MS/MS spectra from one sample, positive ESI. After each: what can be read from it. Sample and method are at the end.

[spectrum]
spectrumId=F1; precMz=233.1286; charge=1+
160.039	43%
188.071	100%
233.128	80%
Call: Likely 2-[3-(dimethylamino)propyl]isoindole-1,3-dione, CN(C)CCCN1C(=O)c2ccccc2C1=O (C13H16N2O2, [M+H]+). Class: Isoindoles and derivatives. Confidence 0.71. Observed at 2.2 min.
Peak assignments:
  160.039: C9H6NO2+ (piece *CN1C(=O)c2ccccc2C1=O)
  188.071: C11H10NO2+ loss of C2H7N
  233.128: C13H17N2O2+ (precursor)
Candidates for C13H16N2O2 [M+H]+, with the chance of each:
  2-[3-(dimethylamino)propyl]isoindole-1,3-dione, CN(C)CCCN1C(=O)c2ccccc2C1=O: 71%
  2-[3-(ethylamino)propyl]isoindole-1,3-dione, CCNCCCN1C(=O)c2ccccc2C1=O: 3%
  other: 26%

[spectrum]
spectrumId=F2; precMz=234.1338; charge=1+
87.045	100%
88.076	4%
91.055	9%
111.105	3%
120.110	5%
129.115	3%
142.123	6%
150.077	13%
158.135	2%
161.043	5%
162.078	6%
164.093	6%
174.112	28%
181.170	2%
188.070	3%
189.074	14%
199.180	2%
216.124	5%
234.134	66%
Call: Tentatively 2-[2-acetyloxyethyl(2-hydroxyethyl)amino]ethyl acetate, CC(=O)OCCN(CCO)CCOC(C)=O (C10H19NO5, [M+H]+). Class: Carboxylic acids and derivatives. This scan alone may not settle the call. Confidence 0.59. Observed at 2.2 min.
Peak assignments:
  87.045: C4H7O2+ loss of C6H13NO3
  91.055: C7H7+ loss of C3H13NO5
  142.123: C8H16NO+ loss of C2H4O4
  164.093: C6H14NO4+ loss of C4H6O
  174.112: C8H16NO3+ loss of C2H4O2
  234.134: C10H20NO5+ (precursor)
Candidates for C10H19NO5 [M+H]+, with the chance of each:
  2-[2-acetyloxyethyl(2-hydroxyethyl)amino]ethyl acetate, CC(=O)OCCN(CCO)CCOC(C)=O: 59%
  other: 41%

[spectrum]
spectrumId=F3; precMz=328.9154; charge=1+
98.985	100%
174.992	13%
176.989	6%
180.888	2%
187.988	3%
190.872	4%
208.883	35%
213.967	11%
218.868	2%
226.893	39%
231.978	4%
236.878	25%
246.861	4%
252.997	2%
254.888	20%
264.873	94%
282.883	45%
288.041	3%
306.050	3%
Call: Reads as inorganic or metal-containing ion. Confidence 0.80. Observed at 2.1 min.

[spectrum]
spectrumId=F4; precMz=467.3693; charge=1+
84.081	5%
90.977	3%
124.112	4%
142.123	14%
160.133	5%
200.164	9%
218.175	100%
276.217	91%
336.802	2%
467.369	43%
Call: Tentative composition C23H51N2O7+. Confidence 0.66. Observed at 2.2 min.
Peak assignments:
  84.081: C5H10N+
  124.112: C8H14N+
  142.123: C8H16NO+
  160.133: C8H18NO2+
  200.164: C11H22NO2+
  218.175: C11H24NO3+
  276.217: C14H30NO4+ loss of C9H21NO3
  467.369: C23H51N2O7+ (precursor)

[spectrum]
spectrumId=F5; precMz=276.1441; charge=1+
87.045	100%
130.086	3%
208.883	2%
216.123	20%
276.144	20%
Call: Likely 2-[bis(2-acetyloxyethyl)amino]ethyl acetate, CC(=O)OCCN(CCOC(C)=O)CCOC(C)=O (C12H21NO6, [M+H]+). Class: Carboxylic acids and derivatives. Confidence 0.76. Observed at 2.2 min.
Peak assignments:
  87.045: C4H7O2+ (piece *CCOC(C)=O)
  216.123: C10H18NO4+ (piece *CCN(CCOC(C)=O)CCOC(C)=O)
  276.144: C12H22NO6+ (precursor)
Candidates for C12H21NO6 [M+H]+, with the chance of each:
  2-[bis(2-acetyloxyethyl)amino]ethyl acetate, CC(=O)OCCN(CCOC(C)=O)CCOC(C)=O: 76%
  other: 24%

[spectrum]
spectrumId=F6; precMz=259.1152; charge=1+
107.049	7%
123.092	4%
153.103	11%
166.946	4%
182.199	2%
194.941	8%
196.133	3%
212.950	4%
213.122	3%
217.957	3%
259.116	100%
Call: The ion is C10H20NaO6+. This ion alone may not settle the call. Observed at 2.1 min.

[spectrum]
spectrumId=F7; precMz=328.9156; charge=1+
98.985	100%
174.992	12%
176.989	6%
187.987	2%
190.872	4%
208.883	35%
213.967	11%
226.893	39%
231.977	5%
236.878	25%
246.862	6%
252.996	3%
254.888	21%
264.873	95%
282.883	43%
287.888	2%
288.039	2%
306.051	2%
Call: Reads as inorganic or metal-containing ion. Confidence 0.80. Observed at 2.2 min.

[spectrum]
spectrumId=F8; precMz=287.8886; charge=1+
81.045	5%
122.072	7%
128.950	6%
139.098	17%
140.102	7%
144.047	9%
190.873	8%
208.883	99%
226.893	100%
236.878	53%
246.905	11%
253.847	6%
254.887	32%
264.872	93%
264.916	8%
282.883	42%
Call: Reads as inorganic or metal-containing ion. Confidence 0.80. Observed at 2.2 min.

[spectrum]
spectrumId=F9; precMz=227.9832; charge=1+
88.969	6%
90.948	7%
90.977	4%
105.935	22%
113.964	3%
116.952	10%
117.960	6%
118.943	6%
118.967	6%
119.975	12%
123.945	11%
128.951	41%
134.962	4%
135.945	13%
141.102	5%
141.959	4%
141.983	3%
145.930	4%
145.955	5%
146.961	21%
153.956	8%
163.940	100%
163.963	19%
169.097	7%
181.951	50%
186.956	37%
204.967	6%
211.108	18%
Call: Reads as inorganic or metal-containing ion. Confidence 0.80. Observed at 2.2 min.

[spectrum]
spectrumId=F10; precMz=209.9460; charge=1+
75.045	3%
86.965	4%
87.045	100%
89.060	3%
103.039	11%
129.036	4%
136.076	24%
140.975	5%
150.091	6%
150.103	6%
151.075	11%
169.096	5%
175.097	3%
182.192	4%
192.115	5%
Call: Not annotated. Observed at 2.2 min.

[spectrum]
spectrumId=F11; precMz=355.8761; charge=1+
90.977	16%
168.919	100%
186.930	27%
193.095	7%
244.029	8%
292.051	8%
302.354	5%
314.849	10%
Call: Reads as inorganic or metal-containing ion. Confidence 0.80. Observed at 2.1 min.

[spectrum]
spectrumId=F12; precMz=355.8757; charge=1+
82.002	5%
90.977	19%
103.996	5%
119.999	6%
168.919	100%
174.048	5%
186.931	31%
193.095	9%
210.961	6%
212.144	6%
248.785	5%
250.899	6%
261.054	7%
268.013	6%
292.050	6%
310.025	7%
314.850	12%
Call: Reads as inorganic or metal-containing ion. Confidence 0.80. Observed at 2.2 min.

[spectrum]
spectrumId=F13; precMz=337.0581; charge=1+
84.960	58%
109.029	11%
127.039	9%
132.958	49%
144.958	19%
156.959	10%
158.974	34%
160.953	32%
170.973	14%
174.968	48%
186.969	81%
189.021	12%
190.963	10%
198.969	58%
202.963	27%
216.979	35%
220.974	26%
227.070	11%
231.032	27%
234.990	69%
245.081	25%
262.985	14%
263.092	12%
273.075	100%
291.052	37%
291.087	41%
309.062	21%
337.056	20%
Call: Precursor loses CO to 309.062, CH2O2 to 291.052. Small ions: 109.029 C6H5O2+. Observed at 2.2 min.

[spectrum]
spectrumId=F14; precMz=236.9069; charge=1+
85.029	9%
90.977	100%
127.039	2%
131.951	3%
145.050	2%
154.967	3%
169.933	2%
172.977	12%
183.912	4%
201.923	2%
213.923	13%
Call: Reads as inorganic or metal-containing ion. Confidence 0.80. Observed at 2.2 min.

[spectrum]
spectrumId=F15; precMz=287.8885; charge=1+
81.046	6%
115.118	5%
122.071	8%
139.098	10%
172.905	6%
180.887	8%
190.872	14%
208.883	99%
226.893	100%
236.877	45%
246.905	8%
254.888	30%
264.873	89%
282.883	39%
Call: Reads as inorganic or metal-containing ion. Confidence 0.80. Observed at 2.1 min.

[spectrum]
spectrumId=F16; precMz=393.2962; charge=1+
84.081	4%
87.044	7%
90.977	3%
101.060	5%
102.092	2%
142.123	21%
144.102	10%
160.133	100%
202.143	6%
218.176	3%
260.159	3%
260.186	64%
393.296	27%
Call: Ranked ion formulas (unconfirmed): C19H41N2O6+ (score 0.80, explains 83%). Assuming C19H41N2O6+: assigned ions: 260.186 C13H26NO4+, 160.133 C8H18NO2+, 144.102 C7H14NO2+, 142.123 C8H16NO+, 101.060 C5H9O2+, 87.044 C4H7O2+, 84.081 C5H10N+. Observed at 2.2 min.

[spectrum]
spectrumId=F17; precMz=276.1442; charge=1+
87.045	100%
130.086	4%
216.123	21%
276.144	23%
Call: Likely 2-[bis(2-acetyloxyethyl)amino]ethyl acetate, CC(=O)OCCN(CCOC(C)=O)CCOC(C)=O (C12H21NO6, [M+H]+). Class: Carboxylic acids and derivatives. Confidence 0.76. Observed at 2.1 min.
Peak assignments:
  87.045: C4H7O2+ (piece *CCOC(C)=O)
  216.123: C10H18NO4+ (piece *CCN(CCOC(C)=O)CCOC(C)=O)
  276.144: C12H22NO6+ (precursor)
Candidates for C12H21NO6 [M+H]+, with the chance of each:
  2-[bis(2-acetyloxyethyl)amino]ethyl acetate, CC(=O)OCCN(CCOC(C)=O)CCOC(C)=O: 76%
  other: 24%

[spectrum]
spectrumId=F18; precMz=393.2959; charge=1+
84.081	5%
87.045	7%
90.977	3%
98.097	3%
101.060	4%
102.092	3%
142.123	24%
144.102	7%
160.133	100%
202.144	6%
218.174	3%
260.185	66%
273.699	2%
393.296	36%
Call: Ranked ion formulas (unconfirmed): C19H41N2O6+ (score 0.76, explains 87%). Assuming C19H41N2O6+: fragments: 260.185 C13H26NO4+, 202.144 C10H20NO3+, 160.133 C8H18NO2+, 144.102 C7H14NO2+, 142.123 C8H16NO+, 101.060 C5H9O2+, 87.045 C4H7O2+, 84.081 C5H10N+. Observed at 2.1 min.

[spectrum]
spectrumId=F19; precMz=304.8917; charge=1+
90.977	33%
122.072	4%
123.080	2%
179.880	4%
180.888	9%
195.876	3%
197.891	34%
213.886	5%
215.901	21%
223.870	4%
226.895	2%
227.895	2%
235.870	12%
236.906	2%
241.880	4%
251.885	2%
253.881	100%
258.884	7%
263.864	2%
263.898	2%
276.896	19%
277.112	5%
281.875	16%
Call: Reads as inorganic or metal-containing ion. Confidence 0.80. Observed at 2.2 min.

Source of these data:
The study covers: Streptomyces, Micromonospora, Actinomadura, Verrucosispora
Mass spectrometer: Q Exactive
Preparation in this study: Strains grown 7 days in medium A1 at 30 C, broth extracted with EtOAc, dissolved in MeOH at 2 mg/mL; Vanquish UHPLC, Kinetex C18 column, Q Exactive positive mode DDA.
Sample metadata: material: bacterial culture crude extract; time: 7 days; method: Q Exactive, C18, positive mode; medium: medium A1; extract: ethyl acetate; strain: PTE-002
Project: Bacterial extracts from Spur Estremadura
